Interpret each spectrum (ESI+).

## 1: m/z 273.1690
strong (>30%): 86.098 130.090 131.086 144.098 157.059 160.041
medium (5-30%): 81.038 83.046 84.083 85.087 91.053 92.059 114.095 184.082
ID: Low-mass fragments fit 131.086 C10H11+. RT 857 s.

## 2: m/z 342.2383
strong (>30%): 86.097 [C5H12N+] 116.072 [C5H10NO2+] 199.182 [C11H23N2O+]
medium (5-30%): 70.067 225.067 227.174 [C12H23N2O2+] 229.157
weak (<5%): 153.994
ID: [M+H]+ of C17H31N3O4; a weak lead is Ile-Ile-Pro, CCC(C)C(N)C(=O)NC(C(=O)N1CCCC1C(=O)O)C(C)CC or something close to it. RT 857 s.
Ranked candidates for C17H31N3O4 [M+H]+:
  Ile-Ile-Pro, CCC(C)C(N)C(=O)NC(C(=O)N1CCCC1C(=O)O)C(C)CC (0.13)
  Ile-Leu-Pro, CCC(C)C(N)C(=O)NC(CC(C)C)C(=O)N1CCCC1C(=O)O (0.08)
  Leu-Ile-Pro, CCC(C)C(NC(=O)C(N)CC(C)C)C(=O)N1CCCC1C(=O)O (0.05)
  Leu-Leu-Pro, CC(C)CC(N)C(=O)NC(CC(C)C)C(=O)N1CCCC1C(=O)O (0.05)
  other (0.69)

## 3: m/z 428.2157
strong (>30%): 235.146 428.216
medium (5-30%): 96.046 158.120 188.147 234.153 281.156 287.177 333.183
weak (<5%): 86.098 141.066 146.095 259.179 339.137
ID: Low-mass fragments fit 141.066 C6H9N2O2+, 96.046 C5H6NO+, 86.098 C5H12N+. RT 857 s.

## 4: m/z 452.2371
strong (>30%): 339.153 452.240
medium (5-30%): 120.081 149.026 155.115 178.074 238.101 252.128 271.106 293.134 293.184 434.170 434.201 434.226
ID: Mass differences fit H2O to 434.226. Low-mass fragments fit 120.081 C8H10N+. Often a marker: 120.081 (phenylalanine immonium); isomers are possible. RT 857 s.

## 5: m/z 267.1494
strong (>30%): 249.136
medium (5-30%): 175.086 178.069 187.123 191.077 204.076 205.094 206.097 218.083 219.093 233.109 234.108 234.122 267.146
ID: Best ion formula, uncertain: C17H19N2O+. RT 859 s.

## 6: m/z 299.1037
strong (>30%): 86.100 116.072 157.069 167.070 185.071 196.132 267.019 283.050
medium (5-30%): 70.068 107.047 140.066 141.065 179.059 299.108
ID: No confident match or formula. RT 860 s.

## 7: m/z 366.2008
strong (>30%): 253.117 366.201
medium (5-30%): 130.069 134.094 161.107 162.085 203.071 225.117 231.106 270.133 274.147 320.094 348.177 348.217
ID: Low-mass fragments fit 161.107 C10H13N2+. RT 860 s.

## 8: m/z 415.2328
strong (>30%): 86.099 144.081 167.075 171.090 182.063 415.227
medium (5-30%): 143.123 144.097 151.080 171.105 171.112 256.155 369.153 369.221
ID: Low-mass fragments fit 144.081 C10H10N+. RT 860 s.

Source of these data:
Source given for the study: vinegar
Instrument: Agilent 5977B,  TripleTOF5600
Material: commercial vinegar
Study: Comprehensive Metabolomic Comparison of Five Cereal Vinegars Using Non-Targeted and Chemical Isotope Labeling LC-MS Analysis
Tags: GC-MS, LC-MS
